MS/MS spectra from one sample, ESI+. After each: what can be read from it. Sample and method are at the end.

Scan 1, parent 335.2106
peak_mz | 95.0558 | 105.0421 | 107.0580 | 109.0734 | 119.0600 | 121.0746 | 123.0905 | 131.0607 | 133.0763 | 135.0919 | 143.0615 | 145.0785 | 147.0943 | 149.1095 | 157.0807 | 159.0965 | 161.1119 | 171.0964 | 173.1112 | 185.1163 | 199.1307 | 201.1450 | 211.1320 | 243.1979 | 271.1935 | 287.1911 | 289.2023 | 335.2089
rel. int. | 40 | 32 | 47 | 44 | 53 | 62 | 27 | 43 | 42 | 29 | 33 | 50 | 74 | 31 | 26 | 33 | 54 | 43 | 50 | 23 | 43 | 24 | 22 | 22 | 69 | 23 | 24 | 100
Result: Mass differences fit CH2O2 + H2O to 271.1935. Low-mass fragments fit 135.0919 C8H11N2+, 131.0607 C8H7N2+, 119.0600 C7H7N2+. No formula scored well. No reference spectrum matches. RT = 4.6 min

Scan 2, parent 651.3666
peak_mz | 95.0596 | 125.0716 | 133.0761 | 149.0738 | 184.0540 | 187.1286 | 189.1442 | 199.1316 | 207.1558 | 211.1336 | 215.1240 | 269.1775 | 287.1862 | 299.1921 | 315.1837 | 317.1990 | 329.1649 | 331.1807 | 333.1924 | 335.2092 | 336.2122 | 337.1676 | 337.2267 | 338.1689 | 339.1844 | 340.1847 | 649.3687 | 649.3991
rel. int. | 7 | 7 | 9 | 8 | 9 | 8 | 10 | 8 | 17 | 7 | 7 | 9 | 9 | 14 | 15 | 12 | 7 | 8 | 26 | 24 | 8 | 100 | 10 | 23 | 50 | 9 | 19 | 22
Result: No formula scored well. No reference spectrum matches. RT = 4.9 min

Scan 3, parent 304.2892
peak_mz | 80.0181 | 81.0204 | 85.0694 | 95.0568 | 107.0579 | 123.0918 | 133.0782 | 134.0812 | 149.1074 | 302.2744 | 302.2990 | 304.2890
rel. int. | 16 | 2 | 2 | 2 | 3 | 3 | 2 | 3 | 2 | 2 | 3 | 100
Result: No formula scored well. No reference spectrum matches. RT = 5.5 min

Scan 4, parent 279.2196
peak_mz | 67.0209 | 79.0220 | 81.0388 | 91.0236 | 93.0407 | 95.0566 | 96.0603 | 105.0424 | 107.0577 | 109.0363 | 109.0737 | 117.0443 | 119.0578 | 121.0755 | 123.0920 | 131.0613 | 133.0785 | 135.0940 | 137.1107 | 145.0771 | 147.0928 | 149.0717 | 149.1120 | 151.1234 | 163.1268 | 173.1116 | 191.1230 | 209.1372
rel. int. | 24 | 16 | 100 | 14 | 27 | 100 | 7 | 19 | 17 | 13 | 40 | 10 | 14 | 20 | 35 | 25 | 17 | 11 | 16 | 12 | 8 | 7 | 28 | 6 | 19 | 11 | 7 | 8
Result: Low-mass fragments fit 151.1234 C9H15N2+, 123.0920 C7H11N2+. No formula scored well. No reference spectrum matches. RT = 5.0 min

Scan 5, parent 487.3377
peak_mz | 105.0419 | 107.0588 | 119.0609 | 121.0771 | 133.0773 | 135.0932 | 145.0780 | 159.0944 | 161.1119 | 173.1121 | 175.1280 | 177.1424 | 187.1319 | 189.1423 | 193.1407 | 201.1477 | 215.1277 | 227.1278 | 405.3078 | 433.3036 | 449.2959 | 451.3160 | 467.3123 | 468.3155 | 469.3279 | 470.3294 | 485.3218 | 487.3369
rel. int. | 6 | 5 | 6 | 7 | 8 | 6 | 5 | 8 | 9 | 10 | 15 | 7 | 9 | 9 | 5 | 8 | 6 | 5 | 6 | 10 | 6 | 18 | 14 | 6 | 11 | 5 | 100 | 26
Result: Mass differences fit 2 H2O to 451.3160. Low-mass fragments fit 119.0609 C7H7N2+. Ranked ion formulas (unconfirmed): C25H47N2O7+, score 0.30. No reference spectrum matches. RT = 4.6 min

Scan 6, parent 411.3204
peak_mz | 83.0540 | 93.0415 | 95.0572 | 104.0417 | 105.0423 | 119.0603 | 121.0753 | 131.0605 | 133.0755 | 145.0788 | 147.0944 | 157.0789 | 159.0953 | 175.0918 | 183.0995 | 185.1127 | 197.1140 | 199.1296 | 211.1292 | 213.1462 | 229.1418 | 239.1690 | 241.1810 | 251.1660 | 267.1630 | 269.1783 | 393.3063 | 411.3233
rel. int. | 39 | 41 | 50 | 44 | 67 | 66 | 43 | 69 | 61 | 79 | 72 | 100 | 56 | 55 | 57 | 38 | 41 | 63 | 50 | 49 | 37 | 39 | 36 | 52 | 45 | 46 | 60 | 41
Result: Low-mass fragments fit 131.0605 C8H7N2+, 119.0603 C7H7N2+. No formula scored well. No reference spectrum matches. RT = 6.0 min

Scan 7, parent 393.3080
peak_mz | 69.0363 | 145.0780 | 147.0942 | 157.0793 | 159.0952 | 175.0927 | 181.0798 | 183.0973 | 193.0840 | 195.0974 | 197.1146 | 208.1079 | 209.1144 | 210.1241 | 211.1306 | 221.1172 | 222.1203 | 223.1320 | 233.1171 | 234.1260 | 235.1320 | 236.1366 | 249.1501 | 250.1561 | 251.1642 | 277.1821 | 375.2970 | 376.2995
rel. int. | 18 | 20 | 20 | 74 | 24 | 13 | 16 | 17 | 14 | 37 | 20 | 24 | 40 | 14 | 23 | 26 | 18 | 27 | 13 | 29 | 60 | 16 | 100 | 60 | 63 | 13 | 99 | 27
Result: Mass differences fit H2O to 375.2970. No formula scored well. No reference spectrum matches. RT = 6.5 min

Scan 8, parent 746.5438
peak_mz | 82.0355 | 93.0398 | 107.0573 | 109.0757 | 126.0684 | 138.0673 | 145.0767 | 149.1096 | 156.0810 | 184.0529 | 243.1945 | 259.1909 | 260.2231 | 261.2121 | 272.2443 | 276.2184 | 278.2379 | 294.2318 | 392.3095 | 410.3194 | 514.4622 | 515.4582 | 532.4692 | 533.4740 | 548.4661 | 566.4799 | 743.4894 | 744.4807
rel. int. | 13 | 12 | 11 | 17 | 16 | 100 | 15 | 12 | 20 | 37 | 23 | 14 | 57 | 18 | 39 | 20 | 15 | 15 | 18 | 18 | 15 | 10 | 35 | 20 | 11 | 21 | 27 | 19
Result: Mass differences fit C6H12O6 to 566.4799. Low-mass fragments fit 156.0810 C11H10N+, 109.0757 C6H9N2+. No formula scored well. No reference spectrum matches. RT = 6.2 min

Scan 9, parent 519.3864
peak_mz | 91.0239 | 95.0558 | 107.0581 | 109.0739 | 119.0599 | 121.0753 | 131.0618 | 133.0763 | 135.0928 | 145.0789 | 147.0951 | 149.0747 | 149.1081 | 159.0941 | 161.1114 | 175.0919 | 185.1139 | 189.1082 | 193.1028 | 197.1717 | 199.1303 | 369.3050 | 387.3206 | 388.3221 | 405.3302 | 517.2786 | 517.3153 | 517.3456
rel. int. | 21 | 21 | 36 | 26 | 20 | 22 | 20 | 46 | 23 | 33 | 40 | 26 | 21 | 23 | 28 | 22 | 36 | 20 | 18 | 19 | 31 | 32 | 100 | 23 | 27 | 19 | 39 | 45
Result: Low-mass fragments fit 119.0599 C7H7N2+. No formula scored well. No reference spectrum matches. RT = 4.7 min

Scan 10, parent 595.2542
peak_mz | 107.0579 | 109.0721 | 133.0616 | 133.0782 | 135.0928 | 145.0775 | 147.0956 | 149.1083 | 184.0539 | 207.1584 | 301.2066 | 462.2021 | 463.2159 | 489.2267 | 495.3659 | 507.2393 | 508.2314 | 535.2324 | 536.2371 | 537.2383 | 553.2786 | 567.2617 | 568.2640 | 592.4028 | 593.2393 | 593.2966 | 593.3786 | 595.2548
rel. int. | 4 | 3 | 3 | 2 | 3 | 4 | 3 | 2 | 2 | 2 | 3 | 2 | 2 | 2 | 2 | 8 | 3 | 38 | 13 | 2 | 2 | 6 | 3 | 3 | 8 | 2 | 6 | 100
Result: Mass differences fit C2H4O2 to 535.2324. Best ion formula, uncertain: C31H40NaO10+. A better scan would help confirm this. (p = 0.84). RT = 5.7 min

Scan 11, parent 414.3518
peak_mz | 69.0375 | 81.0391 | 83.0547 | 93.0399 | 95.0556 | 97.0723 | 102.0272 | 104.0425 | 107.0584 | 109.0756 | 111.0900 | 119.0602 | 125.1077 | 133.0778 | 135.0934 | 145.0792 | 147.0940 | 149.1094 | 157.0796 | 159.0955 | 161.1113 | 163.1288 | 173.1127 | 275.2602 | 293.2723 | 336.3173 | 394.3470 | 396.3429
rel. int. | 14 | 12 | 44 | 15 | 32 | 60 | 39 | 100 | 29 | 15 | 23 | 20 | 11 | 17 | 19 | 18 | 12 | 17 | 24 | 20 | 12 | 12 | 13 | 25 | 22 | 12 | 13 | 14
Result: Low-mass fragments fit 125.1077 C7H13N2+, 119.0602 C7H7N2+, 109.0756 C6H9N2+. No formula scored well. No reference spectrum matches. RT = 6.1 min

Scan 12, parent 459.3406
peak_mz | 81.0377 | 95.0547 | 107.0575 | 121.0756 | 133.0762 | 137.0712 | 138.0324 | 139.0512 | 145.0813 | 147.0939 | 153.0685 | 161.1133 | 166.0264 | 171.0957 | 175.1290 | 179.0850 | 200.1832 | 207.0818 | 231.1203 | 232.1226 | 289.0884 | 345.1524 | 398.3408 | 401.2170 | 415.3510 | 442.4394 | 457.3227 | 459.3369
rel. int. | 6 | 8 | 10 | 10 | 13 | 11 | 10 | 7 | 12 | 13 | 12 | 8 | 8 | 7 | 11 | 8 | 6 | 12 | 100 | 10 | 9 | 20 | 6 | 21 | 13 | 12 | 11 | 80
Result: Mass differences fit CO2 to 415.3510. Low-mass fragments fit 137.0712 C7H9N2O+, 121.0756 C7H9N2+. No formula scored well. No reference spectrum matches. RT = 6.5 min

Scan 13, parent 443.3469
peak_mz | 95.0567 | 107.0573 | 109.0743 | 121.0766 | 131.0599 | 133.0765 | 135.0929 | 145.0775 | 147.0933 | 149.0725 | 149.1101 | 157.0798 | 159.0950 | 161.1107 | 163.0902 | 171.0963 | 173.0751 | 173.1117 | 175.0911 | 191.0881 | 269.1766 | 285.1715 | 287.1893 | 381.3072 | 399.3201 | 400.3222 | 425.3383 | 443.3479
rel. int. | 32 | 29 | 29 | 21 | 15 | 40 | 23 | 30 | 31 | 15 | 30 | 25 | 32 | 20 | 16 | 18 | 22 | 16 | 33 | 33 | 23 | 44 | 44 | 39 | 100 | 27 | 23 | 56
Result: Low-mass fragments fit 131.0599 C8H7N2+. No formula scored well. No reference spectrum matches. RT = 4.8 min

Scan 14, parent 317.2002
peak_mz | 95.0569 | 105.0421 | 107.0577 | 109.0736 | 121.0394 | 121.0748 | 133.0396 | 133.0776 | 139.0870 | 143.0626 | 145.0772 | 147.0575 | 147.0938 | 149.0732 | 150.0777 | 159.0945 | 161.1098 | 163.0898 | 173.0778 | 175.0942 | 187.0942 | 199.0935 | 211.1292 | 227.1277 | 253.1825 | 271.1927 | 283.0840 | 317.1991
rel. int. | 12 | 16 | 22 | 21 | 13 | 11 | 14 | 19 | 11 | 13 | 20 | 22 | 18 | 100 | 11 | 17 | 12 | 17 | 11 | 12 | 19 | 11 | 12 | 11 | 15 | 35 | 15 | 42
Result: Mass differences fit CH2O2 + H2O to 253.1825. Low-mass fragments fit 139.0870 C7H11N2O+. No formula scored well. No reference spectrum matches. RT = 5.0 min

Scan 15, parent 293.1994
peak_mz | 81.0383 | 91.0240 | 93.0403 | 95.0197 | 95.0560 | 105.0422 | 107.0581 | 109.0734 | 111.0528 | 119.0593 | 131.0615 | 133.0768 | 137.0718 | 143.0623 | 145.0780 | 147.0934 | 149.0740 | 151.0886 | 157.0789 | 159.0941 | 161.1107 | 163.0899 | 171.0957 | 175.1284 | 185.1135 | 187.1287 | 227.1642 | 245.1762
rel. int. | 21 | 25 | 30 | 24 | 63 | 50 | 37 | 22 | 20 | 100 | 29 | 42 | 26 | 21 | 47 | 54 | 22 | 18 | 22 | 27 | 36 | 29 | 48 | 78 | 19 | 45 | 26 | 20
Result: No formula scored well. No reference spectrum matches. RT = 4.4 min

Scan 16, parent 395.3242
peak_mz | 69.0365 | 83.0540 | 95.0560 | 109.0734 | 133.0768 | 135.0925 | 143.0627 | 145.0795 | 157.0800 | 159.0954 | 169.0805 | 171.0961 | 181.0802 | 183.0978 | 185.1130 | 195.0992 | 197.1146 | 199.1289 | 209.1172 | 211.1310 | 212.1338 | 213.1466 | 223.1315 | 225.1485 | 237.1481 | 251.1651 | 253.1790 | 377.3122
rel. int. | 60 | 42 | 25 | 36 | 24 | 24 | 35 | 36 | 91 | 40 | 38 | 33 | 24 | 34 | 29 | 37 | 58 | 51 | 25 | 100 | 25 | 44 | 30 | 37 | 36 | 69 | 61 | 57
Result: Mass differences fit H2O to 377.3122. No formula scored well. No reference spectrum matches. RT = 6.6 min

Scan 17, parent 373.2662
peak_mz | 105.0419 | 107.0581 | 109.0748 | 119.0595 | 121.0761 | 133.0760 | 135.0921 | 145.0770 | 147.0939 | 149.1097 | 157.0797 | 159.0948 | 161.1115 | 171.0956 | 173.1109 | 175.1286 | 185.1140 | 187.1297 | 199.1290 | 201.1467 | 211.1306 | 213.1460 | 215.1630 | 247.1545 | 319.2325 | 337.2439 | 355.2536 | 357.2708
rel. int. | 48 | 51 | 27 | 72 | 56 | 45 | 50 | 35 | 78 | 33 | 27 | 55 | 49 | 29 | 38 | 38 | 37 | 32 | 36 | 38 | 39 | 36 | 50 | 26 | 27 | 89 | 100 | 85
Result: Mass differences fit 2 H2O to 337.2439. Low-mass fragments fit 135.0921 C8H11N2+, 121.0761 C7H9N2+. No formula scored well. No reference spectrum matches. RT = 4.7 min

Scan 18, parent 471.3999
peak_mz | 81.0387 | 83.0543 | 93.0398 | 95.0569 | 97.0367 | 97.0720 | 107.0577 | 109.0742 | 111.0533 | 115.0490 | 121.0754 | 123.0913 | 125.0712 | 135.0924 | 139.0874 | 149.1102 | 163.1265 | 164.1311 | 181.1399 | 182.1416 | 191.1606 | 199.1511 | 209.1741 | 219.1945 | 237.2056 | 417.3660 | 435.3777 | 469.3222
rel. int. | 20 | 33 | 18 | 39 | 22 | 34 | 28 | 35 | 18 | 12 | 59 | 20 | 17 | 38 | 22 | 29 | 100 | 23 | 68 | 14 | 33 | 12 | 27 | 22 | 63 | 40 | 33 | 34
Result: Mass differences fit 2 H2O to 435.3777. Low-mass fragments fit 125.0712 C6H9N2O+, 123.0913 C7H11N2+. No formula scored well. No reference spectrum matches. RT = 6.3 min

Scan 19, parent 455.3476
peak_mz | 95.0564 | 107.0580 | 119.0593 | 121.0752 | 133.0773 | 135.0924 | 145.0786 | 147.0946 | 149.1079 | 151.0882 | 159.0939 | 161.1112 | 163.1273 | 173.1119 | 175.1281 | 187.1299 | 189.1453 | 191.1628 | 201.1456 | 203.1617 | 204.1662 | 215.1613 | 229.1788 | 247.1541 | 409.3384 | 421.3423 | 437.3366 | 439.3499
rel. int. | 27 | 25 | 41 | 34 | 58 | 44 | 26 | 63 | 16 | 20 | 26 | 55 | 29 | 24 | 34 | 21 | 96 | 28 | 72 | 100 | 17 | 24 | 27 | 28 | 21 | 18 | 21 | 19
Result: Mass differences fit H2O to 437.3366. No formula scored well. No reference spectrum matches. RT = 5.7 min

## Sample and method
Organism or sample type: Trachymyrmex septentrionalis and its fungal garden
Instrument: impact HD
Latitude and longitude as deposited: 39.71 N, 74.66 W
Material: fungus garden
Chamber: bottom
Extract: dichloromethane:methanol 2:1
Project: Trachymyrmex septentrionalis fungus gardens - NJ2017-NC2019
